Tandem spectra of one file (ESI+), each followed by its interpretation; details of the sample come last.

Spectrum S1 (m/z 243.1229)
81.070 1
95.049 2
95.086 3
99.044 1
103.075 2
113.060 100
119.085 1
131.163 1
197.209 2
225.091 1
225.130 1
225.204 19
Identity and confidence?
Tentative composition C13H21O2S+. The selected precursor is its M+2 isotope peak. Elutes at 506 s.

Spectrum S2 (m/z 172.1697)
116.107 23 C6H14NO+ (loss of C4H8)
130.159 22 C8H20N+ (loss of C2H2O)
172.169 100 C10H22NO+ precursor
Annotation?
Likely formula C10H21NO ([M+H]+, ion C10H22NO+). Likely class: Carboxylic acids and derivatives. Elutes at 507 s.
Structure candidates for C10H21NO [M+H]+, most likely first: N,N-Dibutylacetamide, CCCCN(CCCC)C(C)=O: 0.39 | not listed: 0.61

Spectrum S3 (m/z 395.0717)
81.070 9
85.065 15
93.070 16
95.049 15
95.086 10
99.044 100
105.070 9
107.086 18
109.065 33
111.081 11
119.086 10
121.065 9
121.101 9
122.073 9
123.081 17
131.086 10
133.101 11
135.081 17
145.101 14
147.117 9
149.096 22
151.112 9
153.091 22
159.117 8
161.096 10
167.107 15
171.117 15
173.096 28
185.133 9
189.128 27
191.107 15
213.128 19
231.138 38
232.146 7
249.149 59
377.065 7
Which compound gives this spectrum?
Low-mass fragments fit 171.117 C13H15+, 167.107 C10H15O2+, 159.117 C12H15+, 153.091 C9H13O2+, 151.112 C10H15O+, 147.117 C11H15+, 145.101 C11H13+, 131.086 C10H11+, 121.065 C8H9O+, 119.086 C9H11+, 111.081 C7H11O+, 109.065 C7H9O+, 107.086 C8H11+, 105.070 C8H9+, 99.044 C5H7O2+, 95.086 C7H11+, 95.049 C6H7O+, 93.070 C7H9+, 85.065 C5H9O+, 81.070 C6H9+. No confident formula. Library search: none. Elutes at 509 s.

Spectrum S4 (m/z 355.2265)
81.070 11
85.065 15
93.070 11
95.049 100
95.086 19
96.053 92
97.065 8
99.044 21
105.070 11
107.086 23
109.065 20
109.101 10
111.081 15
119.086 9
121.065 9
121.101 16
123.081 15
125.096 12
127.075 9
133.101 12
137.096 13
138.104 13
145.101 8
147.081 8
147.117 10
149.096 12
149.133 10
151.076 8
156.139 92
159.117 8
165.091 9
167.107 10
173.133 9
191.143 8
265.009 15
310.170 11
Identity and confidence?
Neutral losses: C2H7N to 310.170. Low-mass fragments fit 173.133 C13H17+, 159.117 C12H15+, 156.139 C9H18NO+, 151.076 C9H11O2+, 149.133 C11H17+, 147.117 C11H15+, 145.101 C11H13+, 137.096 C9H13O+, 127.075 C7H11O2+, 125.096 C8H13O+, 121.065 C8H9O+, 119.086 C9H11+, 111.081 C7H11O+, 109.101 C8H13+, 109.065 C7H9O+, 107.086 C8H11+, 105.070 C8H9+, 99.044 C5H7O2+, 97.065 C6H9O+, 95.086 C7H11+, 95.049 C6H7O+, 93.070 C7H9+, 85.065 C5H9O+, 81.070 C6H9+. No confident formula. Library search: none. Elutes at 511 s.

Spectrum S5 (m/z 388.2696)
81.070 14 C6H9+
85.065 39 C5H9O+
93.070 15 C7H9+
95.049 15 C6H7O+
95.086 14 C7H11+
97.065 9 C6H9O+
99.044 15 C5H7O2+
99.080 12 C6H11O+
105.070 16 C8H9+
107.086 12 C8H11+
109.065 16 C7H9O+
109.101 9 C8H13+
111.081 18 C7H11O+
113.060 14 C6H9O2+
119.086 11 C9H11+
121.101 27
123.081 55
125.060 10 C7H9O2+
125.096 10 C8H13O+
135.080 10
137.096 10 C9H13O+
139.112 10 C9H15O+
145.101 21 C11H13+
149.097 12
151.112 9 C10H15O+
153.091 66 C9H13O2+
163.112 41 C11H15O+
165.091 16 C10H13O2+
167.107 16 C10H15O2+
171.102 35 C9H15O3+
181.087 12
181.122 100 C11H17O2+
183.102 16 C10H15O3+
195.139 9 C12H19O2+
199.133 22 C11H19O3+
277.044 20
Best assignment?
Likely formula C20H34O6 ([M+NH4]+, ion C20H38NO6+). Elutes at 511 s.

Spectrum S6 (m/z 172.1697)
116.107 18 C6H14NO+ (loss of C4H8)
130.159 19 C8H20N+ (loss of C2H2O)
172.170 100 C10H22NO+ precursor
Identity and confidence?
Likely formula C10H21NO ([M+H]+, ion C10H22NO+). Likely class: Carboxylic acids and derivatives. Elutes at 512 s.
Structure candidates for C10H21NO [M+H]+, most likely first: N,N-Dibutylacetamide, CCCCN(CCCC)C(C)=O: 0.39 | not listed: 0.61

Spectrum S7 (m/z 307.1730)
81.070 3
85.065 77 C5H9O+
93.070 5 C7H9+
95.049 5 C6H7O+
95.086 5 C7H11+
99.044 4 C5H7O2+
105.070 3
107.086 5 C8H11+
109.065 7 C7H9O+
111.080 3
119.086 5 C9H11+
121.101 4
123.081 5
133.101 4
135.081 4
137.096 3 C9H13O+
145.101 5 C11H13+
147.081 3
149.096 4
159.117 3 C12H15+
161.096 4 C11H13O+
163.058 4 C10H11S+
165.091 3 C10H13O2+
171.117 4 C13H15+
177.073 3 C11H13S+
179.107 3 C11H15O2+
185.133 3
189.128 3 C13H17O+
207.138 4 C13H19O2+
217.105 24 C14H17S+ (loss of C4H10O2)
235.115 3 C14H19OS+ (loss of C4H8O)
261.232 3
271.169 5 C18H23O2+ (loss of H4S)
289.180 5
289.227 17
307.173 100 C18H27O2S+ precursor
What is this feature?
Tentative composition C18H27O2S+. Elutes at 513 s.

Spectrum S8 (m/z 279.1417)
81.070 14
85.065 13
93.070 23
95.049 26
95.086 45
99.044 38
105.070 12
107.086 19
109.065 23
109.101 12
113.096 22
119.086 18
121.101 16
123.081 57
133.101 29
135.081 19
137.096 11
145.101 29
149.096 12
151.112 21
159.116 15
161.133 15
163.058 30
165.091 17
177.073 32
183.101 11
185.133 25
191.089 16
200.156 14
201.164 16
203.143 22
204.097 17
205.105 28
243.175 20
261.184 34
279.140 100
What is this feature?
Tentative formulas, best first: C16H23O2S+ (90% of fragment height). If C16H23O2S+: fragments: 205.105 C13H17S+, 203.143 C14H19O+, 201.164 C15H21+, 191.089 C12H15S+, 185.133 C14H17+, 177.073 C11H13S+, 165.091 C10H13O2+, 163.058 C10H11S+, 161.133 C12H17+, 159.116 C12H15+, 151.112 C10H15O+, 145.101 C11H13+, 137.096 C9H13O+, 119.086 C9H11+, 113.096 C7H13O+, 109.101 C8H13+, 109.065 C7H9O+, 107.086 C8H11+, 105.070 C8H9+, 99.044 C5H7O2+, 95.086 C7H11+, 95.049 C6H7O+, 93.070 C7H9+, 85.065 C5H9O+, 81.070 C6H9+. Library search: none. Elutes at 515 s.

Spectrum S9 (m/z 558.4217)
81.070 2
85.065 2
93.070 2
95.049 1
97.065 2
99.044 3
99.081 4 C6H11O+
101.096 4 C6H13O+
107.086 2
109.065 2
115.076 13 C6H11O2+
117.091 100 C6H13O2+
121.065 1
123.081 2
125.096 1
133.101 1
135.081 1
135.102 1
149.097 2
151.112 2
153.091 2
159.138 1
165.091 1
173.117 1
175.133 43 C9H19O3+
179.107 2
183.102 2
233.175 16 C12H25O4+
251.185 2
291.217 4 C15H31O5+
299.201 1
309.229 2
317.212 1
349.259 1
447.348 1
541.396 4
What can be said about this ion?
[M+NH4]+ of C27H56O10; best candidate, uncertain: PPG (9), CC(O)COC(C)COC(C)COC(C)COC(C)COC(C)COC(C)COC(C)COC(C)CO. Likely class: Organooxygen compounds. Elutes at 515 s.
Structure candidates for C27H56O10 [M+NH4]+, most likely first: PPG (9), CC(O)COC(C)COC(C)COC(C)COC(C)COC(C)COC(C)COC(C)COC(C)CO: 0.66 | not listed: 0.34

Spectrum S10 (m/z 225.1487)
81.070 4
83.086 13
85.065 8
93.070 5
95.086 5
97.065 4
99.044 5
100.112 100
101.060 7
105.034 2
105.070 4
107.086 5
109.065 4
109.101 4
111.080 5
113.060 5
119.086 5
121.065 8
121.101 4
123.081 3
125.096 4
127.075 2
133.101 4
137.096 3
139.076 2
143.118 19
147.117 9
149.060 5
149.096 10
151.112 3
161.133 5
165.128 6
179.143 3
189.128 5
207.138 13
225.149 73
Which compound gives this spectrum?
Likely formula C13H20O3 ([M+H]+, ion C13H21O3+). Elutes at 516 s.

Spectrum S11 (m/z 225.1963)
81.070 3 C6H9+
83.086 6 C6H11+
85.065 5 C5H9O+
93.070 3 C7H9+
95.086 4 C7H11+
97.065 5 C6H9O+
99.044 4
100.112 36 C6H14N+
101.060 3
105.034 2 C7H5O+
105.070 3 C8H9+
107.086 4 C8H11+
109.065 3 C7H9O+
109.101 3 C8H13+
111.081 3 C7H11O+
113.060 3
119.086 4 C9H11+
121.065 4 C8H9O+
121.101 4
123.081 3
125.096 5 C8H13O+
133.101 5
137.096 2 C9H13O+ (loss of C4H12N2)
143.118 7 C7H15N2O+ (loss of C6H10)
147.117 6 C11H15+ (loss of C2H10N2O)
149.060 6
149.096 6
151.112 3 C10H15O+ (loss of C3H10N2)
161.133 3 C12H17+ (loss of CH8N2O)
165.128 4 C11H17O+ (loss of C2H8N2)
167.107 2
179.143 3 C12H19O+ (loss of CH6N2)
189.128 3
193.122 2
207.138 8
225.196 100 C13H25N2O+ precursor
What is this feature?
[M+H]+ of C13H24N2O; a weak lead is Dicyclohexylurea, O=C(NC1CCCCC1)NC1CCCCC1 or something close to it. Elutes at 517 s.
Structure candidates for C13H24N2O [M+H]+, most likely first: Dicyclohexylurea, O=C(NC1CCCCC1)NC1CCCCC1: 0.22 | not listed: 0.78

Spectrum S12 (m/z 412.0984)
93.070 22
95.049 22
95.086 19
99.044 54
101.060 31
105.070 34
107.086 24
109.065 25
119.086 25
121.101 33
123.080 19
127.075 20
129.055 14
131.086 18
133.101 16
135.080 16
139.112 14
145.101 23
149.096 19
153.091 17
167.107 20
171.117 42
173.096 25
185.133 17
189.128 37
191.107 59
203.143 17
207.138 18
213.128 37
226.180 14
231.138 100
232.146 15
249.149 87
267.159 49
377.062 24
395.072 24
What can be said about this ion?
Neutral losses: NH3 to 395.072, H2O + NH3 to 377.062. Low-mass fragments fit 171.117 C13H15+, 167.107 C10H15O2+, 153.091 C9H13O2+, 145.101 C11H13+, 139.112 C9H15O+, 131.086 C10H11+, 129.055 C6H9O3+, 127.075 C7H11O2+, 119.086 C9H11+, 109.065 C7H9O+, 107.086 C8H11+, 105.070 C8H9+, 101.060 C5H9O2+, 99.044 C5H7O2+, 95.086 C7H11+, 95.049 C6H7O+, 93.070 C7H9+. Tentative formulas, best first: C19H23ClNO5S+ (100% of fragment height). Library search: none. Elutes at 517 s.

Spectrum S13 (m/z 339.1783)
81.070 5 C6H9+
83.049 4 C5H7O+
85.065 6 C5H9O+
93.070 9 C7H9+
95.049 8 C6H7O+
95.086 7 C7H11+
97.065 7 C6H9O+
99.044 6 C5H7O2+
105.070 10 C8H9+
107.086 11 C8H11+
109.065 10 C7H9O+
109.101 5 C8H13+
111.081 9 C7H11O+
119.086 10 C9H11+
121.101 8
123.081 7
125.060 11 C7H9O2+
126.063 5
131.086 5 C10H11+
133.101 11
135.081 11
136.089 13 C9H12O+•
137.096 6 C9H13O+
145.101 4 C11H13+
147.117 8 C11H15+
149.096 6
151.112 6 C10H15O+
157.102 8 C12H13+
163.112 5 C11H15O+
165.092 4 C10H13O2+
167.107 6 C10H15O2+
175.112 15 C12H15O+
183.101 4 C10H15O3+
193.123 13 C12H17O2+
303.195 4
339.178 100 C16H28NaO6+ precursor
What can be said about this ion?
Tentative composition C16H28NaO6+. This ion alone may not settle the call. Elutes at 518 s.

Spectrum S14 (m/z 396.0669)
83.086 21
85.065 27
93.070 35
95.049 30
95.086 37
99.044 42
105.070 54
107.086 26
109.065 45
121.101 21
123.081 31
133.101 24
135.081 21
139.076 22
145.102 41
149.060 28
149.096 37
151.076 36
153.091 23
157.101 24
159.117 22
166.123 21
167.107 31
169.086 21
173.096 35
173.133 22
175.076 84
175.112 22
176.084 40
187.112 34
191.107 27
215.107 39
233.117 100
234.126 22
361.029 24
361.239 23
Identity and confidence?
Neutral losses: H2O + NH3 to 361.029. Low-mass fragments fit 173.133 C13H17+, 169.086 C9H13O3+, 167.107 C10H15O2+, 166.123 C10H16NO+, 159.117 C12H15+, 157.101 C12H13+, 153.091 C9H13O2+, 151.076 C9H11O2+, 145.102 C11H13+, 139.076 C8H11O2+, 109.065 C7H9O+, 107.086 C8H11+, 105.070 C8H9+, 99.044 C5H7O2+, 95.086 C7H11+, 95.049 C6H7O+, 93.070 C7H9+, 85.065 C5H9O+, 83.086 C6H11+. Tentative formulas, best first: C11H20NNaO11P+ (100% of fragment height); C18H19ClNO5S+ (100% of fragment height). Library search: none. Elutes at 522 s.

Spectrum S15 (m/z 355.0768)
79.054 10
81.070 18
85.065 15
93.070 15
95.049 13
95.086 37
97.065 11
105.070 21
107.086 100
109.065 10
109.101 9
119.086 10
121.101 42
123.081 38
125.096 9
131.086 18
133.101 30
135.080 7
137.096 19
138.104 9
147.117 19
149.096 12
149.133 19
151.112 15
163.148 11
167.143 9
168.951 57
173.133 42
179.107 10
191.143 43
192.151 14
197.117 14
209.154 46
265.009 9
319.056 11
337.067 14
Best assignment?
Neutral losses: H2O to 337.067, 2 H2O to 319.056. Low-mass fragments fit 151.112 C10H15O+, 149.133 C11H17+, 147.117 C11H15+, 137.096 C9H13O+, 131.086 C10H11+, 125.096 C8H13O+, 119.086 C9H11+, 109.101 C8H13+, 109.065 C7H9O+, 107.086 C8H11+, 105.070 C8H9+, 97.065 C6H9O+, 95.086 C7H11+, 95.049 C6H7O+, 93.070 C7H9+, 85.065 C5H9O+, 81.070 C6H9+, 79.054 C6H7+. No confident formula. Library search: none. Elutes at 524 s.

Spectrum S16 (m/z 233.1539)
81.070 11 C6H9+
93.070 12 C7H9+
95.049 11 C6H7O+
95.086 12 C7H11+
105.070 25 C8H9+
107.086 15 C8H11+
109.065 14 C7H9O+
119.086 15 C9H11+
123.081 12
123.117 8 C9H15+
131.086 24 C10H11+
133.101 19
135.081 20
145.101 26 C11H13+ (loss of C4H8O2)
147.117 15 C11H15+ (loss of C4H6O2)
149.096 11
157.101 34 C12H13+ (loss of C3H8O2)
159.081 16 C11H11O+ (loss of C4H10O)
159.117 52 C12H15+ (loss of C3H6O2)
161.096 9 C11H13O+ (loss of C4H8O)
163.112 8 C11H15O+ (loss of C4H6O)
171.117 11 C13H15+ (loss of C2H6O2)
171.138 76
173.096 19 C12H13O+ (loss of C3H8O)
173.133 49 C13H17+ (loss of C2H4O2)
175.112 39 C12H15O+ (loss of C3H6O)
177.091 8 C11H13O2+ (loss of C4H8)
187.112 9 C13H15O+ (loss of C2H6O)
187.148 12 C14H19+ (loss of CH2O2)
191.107 11 C12H15O2+ (loss of C3H6)
191.143 21 C13H19O+ (loss of C2H2O)
197.133 17 C15H17+ (loss of 2 H2O)
201.128 9 C14H17O+ (loss of CH4O)
215.108 15
215.143 43 C15H19O+ (loss of H2O)
233.154 100 C15H21O2+ precursor
What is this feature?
Ion formula C15H21O2+; adduct and structure open. Elutes at 525 s.

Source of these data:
Source given for the study: environmental samples
Acquired on: Q Exactive
Study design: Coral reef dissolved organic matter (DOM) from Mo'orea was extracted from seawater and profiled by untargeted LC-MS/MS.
Method: Q Exactive LC-MS/MS, PPL extract
Material: seawater DOM (PPL extract)
Setting: coral reef, Mo'orea
Title: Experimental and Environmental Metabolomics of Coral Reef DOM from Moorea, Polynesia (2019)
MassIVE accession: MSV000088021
